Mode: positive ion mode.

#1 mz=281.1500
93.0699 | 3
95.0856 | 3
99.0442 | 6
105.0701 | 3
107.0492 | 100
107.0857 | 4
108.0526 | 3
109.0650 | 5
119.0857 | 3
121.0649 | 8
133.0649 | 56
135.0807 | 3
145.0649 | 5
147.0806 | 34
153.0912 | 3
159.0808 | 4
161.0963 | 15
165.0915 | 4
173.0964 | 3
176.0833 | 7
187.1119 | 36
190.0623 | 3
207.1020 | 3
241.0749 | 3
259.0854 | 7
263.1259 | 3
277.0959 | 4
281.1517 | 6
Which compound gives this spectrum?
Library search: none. Ranked ion formulas (unconfirmed): C14H21N2O4+ 0.40. By mass alone: 121.0649 C8H9O+, 107.0492 C7H7O+, 99.0442 C5H7O2+. Observed at 3.2 min.

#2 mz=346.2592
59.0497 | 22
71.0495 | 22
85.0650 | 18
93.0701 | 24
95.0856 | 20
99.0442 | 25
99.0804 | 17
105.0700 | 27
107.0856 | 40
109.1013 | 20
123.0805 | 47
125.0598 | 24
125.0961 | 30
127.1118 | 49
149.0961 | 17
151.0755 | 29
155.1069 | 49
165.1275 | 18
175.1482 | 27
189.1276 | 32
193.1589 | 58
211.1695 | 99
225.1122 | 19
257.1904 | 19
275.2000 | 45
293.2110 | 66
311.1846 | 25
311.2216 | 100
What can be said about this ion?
Likely formula C18H32O5 ([M+NH4]+, ion C18H36NO5+). Estimated probability 0.90. Observed at 3.3 min.
Fragment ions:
m/z 311.2216 C18H31O4+
m/z 293.2110 C18H29O3+
m/z 275.2000 C18H27O2+
m/z 257.1904 C18H25O+
m/z 211.1695 C13H23O2+
m/z 189.1276 C13H17O+
m/z 175.1482 C13H19+
m/z 165.1275 C11H17O+
m/z 155.1069 C9H15O2+
m/z 151.0755 C9H11O2+
m/z 149.0961 C10H13O+
m/z 127.1118 C8H15O+
m/z 125.0598 C7H9O2+
m/z 109.1013 C8H13+
m/z 107.0856 C8H11+
m/z 105.0700 C8H9+
m/z 99.0804 C6H11O+
m/z 99.0442 C5H7O2+
m/z 95.0856 C7H11+
m/z 93.0701 C7H9+
m/z 85.0650 C5H9O+
m/z 71.0495 C4H7O+
m/z 59.0497 C3H7O+

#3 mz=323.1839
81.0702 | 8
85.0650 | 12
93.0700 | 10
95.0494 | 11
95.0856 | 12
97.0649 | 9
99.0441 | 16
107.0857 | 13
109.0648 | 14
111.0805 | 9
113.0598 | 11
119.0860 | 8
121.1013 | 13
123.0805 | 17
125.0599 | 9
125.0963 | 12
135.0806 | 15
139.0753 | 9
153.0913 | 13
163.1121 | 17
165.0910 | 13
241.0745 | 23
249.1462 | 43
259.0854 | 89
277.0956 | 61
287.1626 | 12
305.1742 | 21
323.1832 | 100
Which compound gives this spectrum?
Best ion formula, uncertain: C16H28NaO5+. This scan alone may not settle the call. Estimated probability 0.77. Observed at 3.2 min.
Fragment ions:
m/z 323.1832 C16H28NaO5+ precursor
m/z 305.1742 C16H26NaO4+
m/z 249.1462 C13H22NaO3+
m/z 165.0910 C10H13O2+
m/z 163.1121 C11H15O+
m/z 153.0913 C9H13O2+
m/z 139.0753 C8H11O2+
m/z 135.0806 C9H11O+
m/z 125.0599 C7H9O2+
m/z 119.0860 C9H11+
m/z 113.0598 C6H9O2+
m/z 111.0805 C7H11O+
m/z 109.0648 C7H9O+
m/z 107.0857 C8H11+
m/z 99.0441 C5H7O2+
m/z 97.0649 C6H9O+
m/z 95.0856 C7H11+
m/z 95.0494 C6H7O+
m/z 93.0700 C7H9+
m/z 85.0650 C5H9O+
m/z 81.0702 C6H9+

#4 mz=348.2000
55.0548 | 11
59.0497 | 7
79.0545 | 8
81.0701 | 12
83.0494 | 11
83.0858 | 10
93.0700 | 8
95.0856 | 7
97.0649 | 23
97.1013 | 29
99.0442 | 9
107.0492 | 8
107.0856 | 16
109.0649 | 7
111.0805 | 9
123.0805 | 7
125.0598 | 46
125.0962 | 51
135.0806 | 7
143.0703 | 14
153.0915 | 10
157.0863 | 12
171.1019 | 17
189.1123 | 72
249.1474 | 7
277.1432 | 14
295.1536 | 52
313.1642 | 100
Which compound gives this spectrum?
Best ion formula, uncertain: C16H30NO7+. Observed at 3.3 min.
Fragment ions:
m/z 313.1642 C16H25O6+
m/z 295.1536 C16H23O5+
m/z 277.1432 C16H21O4+
m/z 189.1123 C9H17O4+
m/z 171.1019 C9H15O3+
m/z 157.0863 C8H13O3+
m/z 153.0915 C9H13O2+
m/z 143.0703 C7H11O3+
m/z 135.0806 C9H11O+
m/z 125.0598 C7H9O2+
m/z 111.0805 C7H11O+
m/z 109.0649 C7H9O+
m/z 107.0856 C8H11+
m/z 107.0492 C7H7O+
m/z 99.0442 C5H7O2+
m/z 97.1013 C7H13+
m/z 97.0649 C6H9O+
m/z 95.0856 C7H11+
m/z 93.0700 C7H9+
m/z 83.0858 C6H11+
m/z 83.0494 C5H7O+
m/z 81.0701 C6H9+
m/z 79.0545 C6H7+
m/z 59.0497 C3H7O+
m/z 55.0548 C4H7+

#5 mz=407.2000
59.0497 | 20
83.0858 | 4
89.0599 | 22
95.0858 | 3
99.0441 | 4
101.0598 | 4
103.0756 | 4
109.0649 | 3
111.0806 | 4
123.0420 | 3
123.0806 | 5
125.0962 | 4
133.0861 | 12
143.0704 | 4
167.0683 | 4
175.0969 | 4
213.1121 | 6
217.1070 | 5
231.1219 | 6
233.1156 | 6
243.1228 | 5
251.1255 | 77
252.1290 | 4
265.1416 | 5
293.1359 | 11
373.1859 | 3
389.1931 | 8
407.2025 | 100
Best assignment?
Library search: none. No formula scored well. By mass alone: 143.0704 C7H11O3+, 133.0861 C6H13O3+, 111.0806 C7H11O+, 89.0599 C4H9O2+, 83.0858 C6H11+, 59.0497 C3H7O+. Observed at 3.2 min.

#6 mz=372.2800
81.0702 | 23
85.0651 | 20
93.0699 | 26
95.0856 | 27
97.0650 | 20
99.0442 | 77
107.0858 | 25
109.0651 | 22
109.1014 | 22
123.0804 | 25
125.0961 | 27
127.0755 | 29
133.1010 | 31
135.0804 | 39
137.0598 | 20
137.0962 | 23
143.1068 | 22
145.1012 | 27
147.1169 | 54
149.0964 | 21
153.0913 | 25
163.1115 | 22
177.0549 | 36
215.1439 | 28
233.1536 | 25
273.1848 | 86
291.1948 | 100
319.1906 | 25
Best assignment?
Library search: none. No formula scored well. By mass alone: 149.0964 C10H13O+, 147.1169 C11H15+, 145.1012 C11H13+, 143.1068 C8H15O2+, 137.0962 C9H13O+, 133.1010 C10H13+, 127.0755 C7H11O2+, 109.1014 C8H13+, 109.0651 C7H9O+, 107.0858 C8H11+, 99.0442 C5H7O2+, 97.0650 C6H9O+, 95.0856 C7H11+, 93.0699 C7H9+, 85.0651 C5H9O+, 81.0702 C6H9+. Observed at 3.2 min.

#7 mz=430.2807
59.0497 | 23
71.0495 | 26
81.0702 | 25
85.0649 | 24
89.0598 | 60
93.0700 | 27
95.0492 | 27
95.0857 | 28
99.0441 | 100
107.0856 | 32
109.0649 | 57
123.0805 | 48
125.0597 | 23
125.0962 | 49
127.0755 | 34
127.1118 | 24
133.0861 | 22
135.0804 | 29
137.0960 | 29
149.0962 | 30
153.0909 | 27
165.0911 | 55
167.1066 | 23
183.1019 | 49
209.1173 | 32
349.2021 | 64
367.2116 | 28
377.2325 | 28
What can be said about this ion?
Likely formula C22H36O7 ([M+NH4]+, ion C22H40NO7+). This scan alone may not settle the call. Estimated probability 0.83. Observed at 3.3 min.
Fragment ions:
m/z 377.2325 C22H33O5+
m/z 367.2116 C20H31O6+
m/z 349.2021 C20H29O5+
m/z 209.1173 C12H17O3+
m/z 183.1019 C10H15O3+
m/z 167.1066 C10H15O2+
m/z 165.0911 C10H13O2+
m/z 153.0909 C9H13O2+
m/z 149.0962 C10H13O+
m/z 137.0960 C9H13O+
m/z 135.0804 C9H11O+
m/z 133.0861 C6H13O3+
m/z 127.1118 C8H15O+
m/z 127.0755 C7H11O2+
m/z 125.0597 C7H9O2+
m/z 109.0649 C7H9O+
m/z 107.0856 C8H11+
m/z 99.0441 C5H7O2+
m/z 95.0857 C7H11+
m/z 95.0492 C6H7O+
m/z 93.0700 C7H9+
m/z 89.0598 C4H9O2+
m/z 85.0649 C5H9O+
m/z 81.0702 C6H9+
m/z 71.0495 C4H7O+
m/z 59.0497 C3H7O+

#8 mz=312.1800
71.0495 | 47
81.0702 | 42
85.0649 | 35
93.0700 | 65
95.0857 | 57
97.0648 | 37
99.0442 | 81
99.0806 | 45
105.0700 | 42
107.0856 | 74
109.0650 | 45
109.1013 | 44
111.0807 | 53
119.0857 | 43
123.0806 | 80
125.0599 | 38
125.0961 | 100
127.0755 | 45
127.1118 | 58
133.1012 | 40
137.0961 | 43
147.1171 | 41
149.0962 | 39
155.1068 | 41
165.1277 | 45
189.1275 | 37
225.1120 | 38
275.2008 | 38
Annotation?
Best ion formula, uncertain: C16H26NO5+. This scan alone may not settle the call. Estimated probability 0.80. Observed at 3.1 min.
Fragment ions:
m/z 225.1120 C12H17O4+
m/z 189.1275 C13H17O+
m/z 165.1277 C11H17O+
m/z 155.1068 C9H15O2+
m/z 149.0962 C10H13O+
m/z 147.1171 C11H15+
m/z 137.0961 C9H13O+
m/z 133.1012 C10H13+
m/z 127.1118 C8H15O+
m/z 127.0755 C7H11O2+
m/z 125.0599 C7H9O2+
m/z 119.0857 C9H11+
m/z 111.0807 C7H11O+
m/z 109.1013 C8H13+
m/z 109.0650 C7H9O+
m/z 107.0856 C8H11+
m/z 105.0700 C8H9+
m/z 99.0806 C6H11O+
m/z 99.0442 C5H7O2+
m/z 97.0648 C6H9O+
m/z 95.0857 C7H11+
m/z 93.0700 C7H9+
m/z 85.0649 C5H9O+
m/z 81.0702 C6H9+
m/z 71.0495 C4H7O+

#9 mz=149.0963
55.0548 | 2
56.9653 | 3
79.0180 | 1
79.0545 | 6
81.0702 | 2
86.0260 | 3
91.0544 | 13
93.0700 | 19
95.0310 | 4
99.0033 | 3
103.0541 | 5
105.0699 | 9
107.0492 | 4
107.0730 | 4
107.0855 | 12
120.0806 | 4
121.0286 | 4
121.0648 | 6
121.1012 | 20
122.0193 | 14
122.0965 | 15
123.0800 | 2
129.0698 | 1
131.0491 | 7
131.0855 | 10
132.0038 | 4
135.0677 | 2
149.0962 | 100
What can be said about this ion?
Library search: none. No formula scored well. Neutral losses: H2O to 131.0855, C2H4 to 121.0648, C2H2O to 107.0855, C2H6O to 103.0541. By mass alone: 131.0855 C10H11+, 120.0806 C8H10N+, 107.0855 C8H11+, 107.0492 C7H7O+, 105.0699 C8H9+, 103.0541 C8H7+, 93.0700 C7H9+, 91.0544 C7H7+, 81.0702 C6H9+, 79.0545 C6H7+, 79.0180 C5H3O+, 55.0548 C4H7+. Observed at 3.3 min.

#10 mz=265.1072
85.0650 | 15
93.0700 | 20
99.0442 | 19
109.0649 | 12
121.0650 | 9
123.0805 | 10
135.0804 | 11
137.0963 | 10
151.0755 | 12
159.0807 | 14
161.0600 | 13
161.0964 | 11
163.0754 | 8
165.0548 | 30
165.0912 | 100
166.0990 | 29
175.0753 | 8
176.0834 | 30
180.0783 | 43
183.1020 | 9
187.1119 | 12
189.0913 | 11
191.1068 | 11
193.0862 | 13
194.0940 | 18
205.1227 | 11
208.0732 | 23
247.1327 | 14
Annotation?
Likely formula C14H16O5 ([M+H]+, ion C14H17O5+). Estimated probability 0.78. Observed at 3.1 min.
Fragment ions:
m/z 208.0732 C11H12O4+•
m/z 194.0940 C11H14O3+•
m/z 193.0862 C11H13O3+
m/z 191.1068 C12H15O2+
m/z 189.0913 C12H13O2+
m/z 187.1119 C13H15O+
m/z 183.1020 C10H15O3+
m/z 180.0783 C10H12O3+•
m/z 176.0834 C11H12O2+•
m/z 175.0753 C11H11O2+
m/z 166.0990 C10H14O2+•
m/z 165.0912 C10H13O2+
m/z 165.0548 C9H9O3+
m/z 163.0754 C10H11O2+
m/z 161.0964 C11H13O+
m/z 161.0600 C10H9O2+
m/z 159.0807 C11H11O+
m/z 151.0755 C9H11O2+
m/z 137.0963 C9H13O+
m/z 135.0804 C9H11O+
m/z 121.0650 C8H9O+
m/z 109.0649 C7H9O+
m/z 99.0442 C5H7O2+
m/z 93.0700 C7H9+
m/z 85.0650 C5H9O+

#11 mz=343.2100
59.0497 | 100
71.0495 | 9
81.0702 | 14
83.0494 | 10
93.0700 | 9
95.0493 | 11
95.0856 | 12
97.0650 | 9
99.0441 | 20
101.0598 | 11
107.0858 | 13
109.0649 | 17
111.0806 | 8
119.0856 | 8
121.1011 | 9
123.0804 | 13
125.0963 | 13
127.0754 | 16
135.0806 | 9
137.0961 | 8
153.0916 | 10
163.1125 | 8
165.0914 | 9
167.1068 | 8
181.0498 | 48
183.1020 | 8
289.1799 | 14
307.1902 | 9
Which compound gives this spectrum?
Likely formula C18H30O6 ([M+H]+, ion C18H31O6+). Estimated probability 0.81. Observed at 3.1 min.
Fragment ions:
m/z 307.1902 C18H27O4+
m/z 289.1799 C18H25O3+
m/z 183.1020 C10H15O3+
m/z 181.0498 C9H9O4+
m/z 167.1068 C10H15O2+
m/z 165.0914 C10H13O2+
m/z 163.1125 C11H15O+
m/z 153.0916 C9H13O2+
m/z 137.0961 C9H13O+
m/z 135.0806 C9H11O+
m/z 127.0754 C7H11O2+
m/z 119.0856 C9H11+
m/z 111.0806 C7H11O+
m/z 109.0649 C7H9O+
m/z 107.0858 C8H11+
m/z 101.0598 C5H9O2+
m/z 99.0441 C5H7O2+
m/z 97.0650 C6H9O+
m/z 95.0856 C7H11+
m/z 95.0493 C6H7O+
m/z 93.0700 C7H9+
m/z 83.0494 C5H7O+
m/z 81.0702 C6H9+
m/z 71.0495 C4H7O+
m/z 59.0497 C3H7O+

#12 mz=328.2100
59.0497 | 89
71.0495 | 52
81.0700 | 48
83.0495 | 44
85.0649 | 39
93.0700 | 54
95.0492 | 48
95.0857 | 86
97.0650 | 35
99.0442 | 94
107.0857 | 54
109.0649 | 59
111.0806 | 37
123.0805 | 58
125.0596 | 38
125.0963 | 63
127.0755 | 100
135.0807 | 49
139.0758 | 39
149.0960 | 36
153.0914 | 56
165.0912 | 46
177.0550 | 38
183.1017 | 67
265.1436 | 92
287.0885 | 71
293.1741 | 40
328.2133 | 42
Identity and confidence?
Best ion formula, uncertain: C17H30NO5+. This scan alone may not settle the call. Estimated probability 0.89. Observed at 3.1 min.
Fragment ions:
m/z 328.2133 C17H30NO5+ precursor
m/z 293.1741 C17H25O4+
m/z 265.1436 C15H21O4+
m/z 183.1017 C10H15O3+
m/z 177.0550 C10H9O3+
m/z 165.0912 C10H13O2+
m/z 153.0914 C9H13O2+
m/z 149.0960 C10H13O+
m/z 139.0758 C8H11O2+
m/z 135.0807 C9H11O+
m/z 127.0755 C7H11O2+
m/z 125.0596 C7H9O2+
m/z 111.0806 C7H11O+
m/z 109.0649 C7H9O+
m/z 107.0857 C8H11+
m/z 99.0442 C5H7O2+
m/z 97.0650 C6H9O+
m/z 95.0857 C7H11+
m/z 95.0492 C6H7O+
m/z 93.0700 C7H9+
m/z 85.0649 C5H9O+
m/z 83.0495 C5H7O+
m/z 81.0700 C6H9+
m/z 71.0495 C4H7O+
m/z 59.0497 C3H7O+

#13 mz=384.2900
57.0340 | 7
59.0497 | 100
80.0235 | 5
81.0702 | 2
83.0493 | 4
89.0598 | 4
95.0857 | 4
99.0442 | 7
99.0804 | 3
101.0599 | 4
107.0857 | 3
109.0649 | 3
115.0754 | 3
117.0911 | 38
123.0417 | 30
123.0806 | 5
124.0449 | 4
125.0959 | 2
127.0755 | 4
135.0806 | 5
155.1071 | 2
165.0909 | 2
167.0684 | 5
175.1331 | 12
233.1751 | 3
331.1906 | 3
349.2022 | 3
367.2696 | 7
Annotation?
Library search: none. Ranked ion formulas (unconfirmed): C25H38NO2+ 0.28. By mass alone: 117.0911 C6H13O2+, 99.0442 C5H7O2+, 59.0497 C3H7O+, 57.0340 C3H5O+. Observed at 3.2 min.

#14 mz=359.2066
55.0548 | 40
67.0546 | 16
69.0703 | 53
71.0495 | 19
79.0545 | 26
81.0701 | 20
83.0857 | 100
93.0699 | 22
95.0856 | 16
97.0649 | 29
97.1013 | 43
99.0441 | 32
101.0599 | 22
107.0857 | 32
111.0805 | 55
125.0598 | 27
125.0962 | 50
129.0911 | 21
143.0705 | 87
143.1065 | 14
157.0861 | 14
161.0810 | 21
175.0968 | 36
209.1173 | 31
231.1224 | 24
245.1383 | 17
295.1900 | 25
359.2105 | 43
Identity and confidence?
Ion formula C18H31O7+; adduct and structure open. This scan alone may not settle the call. Estimated probability 0.92. Observed at 3.3 min.
Fragment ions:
m/z 359.2105 C18H31O7+ precursor
m/z 295.1900 C17H27O4+
m/z 245.1383 C12H21O5+
m/z 231.1224 C11H19O5+
m/z 209.1173 C12H17O3+
m/z 175.0968 C8H15O4+
m/z 161.0810 C7H13O4+
m/z 157.0861 C8H13O3+
m/z 143.1065 C8H15O2+
m/z 143.0705 C7H11O3+
m/z 129.0911 C7H13O2+
m/z 125.0598 C7H9O2+
m/z 111.0805 C7H11O+
m/z 107.0857 C8H11+
m/z 101.0599 C5H9O2+
m/z 99.0441 C5H7O2+
m/z 97.1013 C7H13+
m/z 97.0649 C6H9O+
m/z 95.0856 C7H11+
m/z 93.0699 C7H9+
m/z 83.0857 C6H11+
m/z 81.0701 C6H9+
m/z 79.0545 C6H7+
m/z 71.0495 C4H7O+
m/z 69.0703 C5H9+
m/z 67.0546 C5H7+
m/z 55.0548 C4H7+

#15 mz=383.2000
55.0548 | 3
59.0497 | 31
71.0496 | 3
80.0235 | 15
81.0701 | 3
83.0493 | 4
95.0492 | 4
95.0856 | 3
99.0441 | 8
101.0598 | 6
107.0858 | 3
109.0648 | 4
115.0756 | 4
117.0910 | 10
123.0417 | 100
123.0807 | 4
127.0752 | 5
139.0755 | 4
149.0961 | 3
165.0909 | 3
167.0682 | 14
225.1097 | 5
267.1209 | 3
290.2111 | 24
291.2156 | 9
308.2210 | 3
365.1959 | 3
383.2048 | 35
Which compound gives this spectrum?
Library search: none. No formula scored well. By mass alone: 99.0441 C5H7O2+, 59.0497 C3H7O+. Observed at 3.2 min.

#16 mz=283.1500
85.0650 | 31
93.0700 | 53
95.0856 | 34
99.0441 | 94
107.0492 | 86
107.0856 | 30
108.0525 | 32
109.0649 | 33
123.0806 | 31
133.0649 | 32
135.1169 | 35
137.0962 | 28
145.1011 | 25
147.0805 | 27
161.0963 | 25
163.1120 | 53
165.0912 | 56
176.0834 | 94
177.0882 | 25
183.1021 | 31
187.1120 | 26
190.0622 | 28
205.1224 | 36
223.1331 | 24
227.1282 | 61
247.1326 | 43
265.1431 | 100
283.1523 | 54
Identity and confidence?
Best ion formula, uncertain: C13H24NaO5+. Another ion of the same compound would help confirm this. Estimated probability 0.70. Observed at 3.2 min.
Fragment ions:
m/z 283.1523 C13H24NaO5+ precursor
m/z 227.1282 C12H19O4+
m/z 223.1331 C13H19O3+
m/z 205.1224 C13H17O2+
m/z 187.1120 C13H15O+
m/z 183.1021 C10H15O3+
m/z 165.0912 C10H13O2+
m/z 163.1120 C11H15O+
m/z 161.0963 C11H13O+
m/z 147.0805 C10H11O+
m/z 145.1011 C11H13+
m/z 137.0962 C9H13O+
m/z 135.1169 C10H15+
m/z 133.0649 C9H9O+
m/z 109.0649 C7H9O+
m/z 107.0856 C8H11+
m/z 107.0492 C7H7O+
m/z 99.0441 C5H7O2+
m/z 95.0856 C7H11+
m/z 93.0700 C7H9+
m/z 85.0650 C5H9O+

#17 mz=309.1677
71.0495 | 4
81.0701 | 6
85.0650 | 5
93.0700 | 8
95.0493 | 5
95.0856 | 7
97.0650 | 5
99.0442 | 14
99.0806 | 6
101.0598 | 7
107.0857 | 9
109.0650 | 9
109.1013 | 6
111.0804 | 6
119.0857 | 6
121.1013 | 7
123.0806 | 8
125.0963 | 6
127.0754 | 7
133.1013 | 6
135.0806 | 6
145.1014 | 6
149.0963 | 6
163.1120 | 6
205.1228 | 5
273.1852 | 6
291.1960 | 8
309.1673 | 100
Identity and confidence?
Best ion formula, uncertain: C15H26NaO5+. Another ion of the same compound would help confirm this. Estimated probability 0.86. Observed at 3.1 min.
Fragment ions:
m/z 309.1673 C15H26NaO5+ precursor
m/z 205.1228 C13H17O2+
m/z 163.1120 C11H15O+
m/z 149.0963 C10H13O+
m/z 145.1014 C11H13+
m/z 135.0806 C9H11O+
m/z 133.1013 C10H13+
m/z 127.0754 C7H11O2+
m/z 119.0857 C9H11+
m/z 111.0804 C7H11O+
m/z 109.1013 C8H13+
m/z 109.0650 C7H9O+
m/z 107.0857 C8H11+
m/z 101.0598 C5H9O2+
m/z 99.0806 C6H11O+
m/z 99.0442 C5H7O2+
m/z 97.0650 C6H9O+
m/z 95.0856 C7H11+
m/z 95.0493 C6H7O+
m/z 93.0700 C7H9+
m/z 85.0650 C5H9O+
m/z 81.0701 C6H9+
m/z 71.0495 C4H7O+

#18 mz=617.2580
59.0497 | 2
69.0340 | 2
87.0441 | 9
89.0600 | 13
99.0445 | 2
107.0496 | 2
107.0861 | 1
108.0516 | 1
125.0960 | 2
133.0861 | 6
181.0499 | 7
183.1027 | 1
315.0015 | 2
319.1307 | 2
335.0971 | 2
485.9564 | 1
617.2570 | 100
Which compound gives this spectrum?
Best ion formula, uncertain: C30H42NaO12+. This scan alone may not settle the call. Estimated probability 0.77. Observed at 3.3 min.
Fragment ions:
m/z 617.2570 C30H42NaO12+ precursor
m/z 335.0971 C13H19O10+
m/z 319.1307 C19H20NaO3+
m/z 183.1027 C10H15O3+
m/z 181.0499 C9H9O4+
m/z 133.0861 C6H13O3+
m/z 107.0861 C8H11+
m/z 107.0496 C7H7O+
m/z 99.0445 C5H7O2+
m/z 89.0600 C4H9O2+
m/z 87.0441 C4H7O2+
m/z 69.0340 C4H5O+
m/z 59.0497 C3H7O+

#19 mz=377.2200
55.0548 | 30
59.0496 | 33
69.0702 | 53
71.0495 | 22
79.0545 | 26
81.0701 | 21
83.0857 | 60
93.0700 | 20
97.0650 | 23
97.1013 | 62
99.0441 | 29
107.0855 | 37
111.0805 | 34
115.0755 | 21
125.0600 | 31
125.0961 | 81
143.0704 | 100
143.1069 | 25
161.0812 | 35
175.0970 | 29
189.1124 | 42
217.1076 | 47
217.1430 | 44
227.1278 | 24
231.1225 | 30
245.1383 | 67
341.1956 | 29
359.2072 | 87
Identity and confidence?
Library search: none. Ranked ion formulas (unconfirmed): C19H29N4O4+ 0.10. By mass alone: 143.1069 C8H15O2+, 143.0704 C7H11O3+, 125.0600 C7H9O2+, 115.0755 C6H11O2+, 107.0855 C8H11+, 97.1013 C7H13+, 97.0650 C6H9O+, 93.0700 C7H9+, 83.0857 C6H11+, 81.0701 C6H9+, 79.0545 C6H7+, 71.0495 C4H7O+, 69.0702 C5H9+, 59.0496 C3H7O+, 55.0548 C4H7+. Observed at 3.3 min.

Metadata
Species: Homo sapiens
Mass spectrometer: Q Exactive
This injection: clinical group: healthy; method: C18 positive ESI, Q Exactive; extract: ethanol-water (9:1); material: arm skin
Dataset: Amerindians UrbanizationGradient
Repository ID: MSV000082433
